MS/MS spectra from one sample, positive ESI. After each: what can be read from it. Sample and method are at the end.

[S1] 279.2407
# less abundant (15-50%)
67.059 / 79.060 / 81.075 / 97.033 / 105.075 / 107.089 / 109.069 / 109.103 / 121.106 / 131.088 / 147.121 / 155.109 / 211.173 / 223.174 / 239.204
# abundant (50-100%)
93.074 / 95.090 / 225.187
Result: Not annotated. Retention 432 s.

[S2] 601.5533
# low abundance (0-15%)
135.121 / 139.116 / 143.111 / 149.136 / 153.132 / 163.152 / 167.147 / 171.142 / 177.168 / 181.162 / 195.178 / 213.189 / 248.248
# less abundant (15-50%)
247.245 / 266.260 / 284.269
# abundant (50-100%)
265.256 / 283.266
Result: Tentative formulas, best first: C40H73O3+, score 0.09. Retention 440 s.

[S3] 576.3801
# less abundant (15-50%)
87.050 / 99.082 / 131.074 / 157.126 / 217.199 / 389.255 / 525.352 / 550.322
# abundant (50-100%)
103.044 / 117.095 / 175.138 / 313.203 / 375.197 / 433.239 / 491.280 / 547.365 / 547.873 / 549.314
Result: Unassigned. Retention 460 s.

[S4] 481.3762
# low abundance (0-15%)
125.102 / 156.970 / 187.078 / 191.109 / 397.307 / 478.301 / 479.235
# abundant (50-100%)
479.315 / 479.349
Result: Likely siloxane background ion. A better scan would help confirm this. Retention 486 s.

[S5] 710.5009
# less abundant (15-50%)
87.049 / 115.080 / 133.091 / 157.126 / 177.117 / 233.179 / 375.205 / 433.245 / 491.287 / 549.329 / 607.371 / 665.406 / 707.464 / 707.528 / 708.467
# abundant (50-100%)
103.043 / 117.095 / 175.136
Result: Not annotated. Retention 520 s.

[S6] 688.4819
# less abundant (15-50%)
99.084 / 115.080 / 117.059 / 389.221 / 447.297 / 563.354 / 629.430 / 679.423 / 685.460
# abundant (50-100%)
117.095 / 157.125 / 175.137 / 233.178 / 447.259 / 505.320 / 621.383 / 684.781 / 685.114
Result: Unassigned. Retention 525 s.

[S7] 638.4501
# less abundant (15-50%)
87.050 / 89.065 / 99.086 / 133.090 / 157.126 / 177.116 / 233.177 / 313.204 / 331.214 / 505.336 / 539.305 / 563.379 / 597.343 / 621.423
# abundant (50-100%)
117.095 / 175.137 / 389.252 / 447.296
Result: Mass differences fit NH3 to 621.423. Retention 530 s.

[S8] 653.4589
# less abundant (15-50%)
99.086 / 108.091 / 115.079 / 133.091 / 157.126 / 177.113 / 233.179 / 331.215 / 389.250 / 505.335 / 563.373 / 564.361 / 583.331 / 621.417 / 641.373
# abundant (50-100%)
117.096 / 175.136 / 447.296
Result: Unknown. Retention 530 s.

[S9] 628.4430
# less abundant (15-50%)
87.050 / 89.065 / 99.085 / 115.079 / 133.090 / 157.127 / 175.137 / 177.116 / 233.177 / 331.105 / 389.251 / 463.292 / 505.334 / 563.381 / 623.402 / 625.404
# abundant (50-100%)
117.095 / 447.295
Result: Likely siloxane background ion. A better scan would help confirm this. Retention 542 s.

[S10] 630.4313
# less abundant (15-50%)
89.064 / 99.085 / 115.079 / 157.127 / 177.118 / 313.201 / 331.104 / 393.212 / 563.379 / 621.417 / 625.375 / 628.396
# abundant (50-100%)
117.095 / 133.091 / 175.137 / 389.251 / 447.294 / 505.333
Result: Likely siloxane background ion. A better scan would help confirm this. Retention 542 s.

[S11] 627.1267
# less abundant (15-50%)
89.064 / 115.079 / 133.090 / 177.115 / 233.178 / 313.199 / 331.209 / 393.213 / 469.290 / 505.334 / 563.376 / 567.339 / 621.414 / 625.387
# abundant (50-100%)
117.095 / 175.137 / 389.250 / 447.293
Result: Likely siloxane background ion. A better scan would help confirm this. Retention 543 s.

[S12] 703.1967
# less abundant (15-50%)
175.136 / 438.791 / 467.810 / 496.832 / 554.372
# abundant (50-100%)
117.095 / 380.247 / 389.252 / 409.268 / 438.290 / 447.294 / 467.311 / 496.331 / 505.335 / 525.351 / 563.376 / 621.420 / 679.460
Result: Unknown. Retention 693 s.

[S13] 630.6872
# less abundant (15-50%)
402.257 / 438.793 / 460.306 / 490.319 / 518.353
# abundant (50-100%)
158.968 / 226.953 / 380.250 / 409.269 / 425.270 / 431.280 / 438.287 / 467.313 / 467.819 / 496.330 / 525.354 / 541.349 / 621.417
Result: Likely inorganic or metal-containing ion. A better scan would help confirm this. Retention 697 s.

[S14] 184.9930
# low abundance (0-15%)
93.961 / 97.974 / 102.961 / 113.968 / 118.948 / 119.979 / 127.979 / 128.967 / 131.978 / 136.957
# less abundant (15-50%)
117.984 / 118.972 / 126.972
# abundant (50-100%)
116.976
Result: Likely inorganic or metal-containing ion. Retention 746 s.

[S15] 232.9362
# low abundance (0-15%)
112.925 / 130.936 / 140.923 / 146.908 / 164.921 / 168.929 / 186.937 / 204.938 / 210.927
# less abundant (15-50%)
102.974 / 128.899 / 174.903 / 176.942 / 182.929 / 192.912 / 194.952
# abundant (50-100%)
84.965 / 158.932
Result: Likely inorganic or metal-containing ion. Retention 749 s.

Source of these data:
Organism: Mus musculus
Mass spectrometer: impact
This injection: material: feces; method: LC-MS C18 positive ESI, maXis Impact; health: Chagas disease (infected); time: day 28 post-infection; latitude and longitude as deposited: 32.84 N, 117.26 W; extract: 50% methanol; treatment: Trypanosoma cruzi infection (CL+Luc); infection phase: post
